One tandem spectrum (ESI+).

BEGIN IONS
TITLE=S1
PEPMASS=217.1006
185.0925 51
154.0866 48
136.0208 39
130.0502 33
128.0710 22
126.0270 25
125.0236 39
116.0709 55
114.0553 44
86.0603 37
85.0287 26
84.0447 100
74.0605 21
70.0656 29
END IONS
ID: Fragments with one fitting formula: 154.0866 C8H12NO2+, 128.0710 C6H10NO2+, 116.0709 C5H10NO2+, 114.0553 C5H8NO2+, 86.0603 C4H8NO+, 85.0287 C4H5O2+, 84.0447 C4H6NO+, 74.0605 C3H8NO+, 70.0656 C4H8N+. Retention time: 1.6 min.

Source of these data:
Species: Solanum lycopersicum
MS platform: Q Exactive
Extract: methanol-water (1:1)
Material: Skin
Method: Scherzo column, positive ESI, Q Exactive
Title: Tomato Endophyte Positive Mode
MassIVE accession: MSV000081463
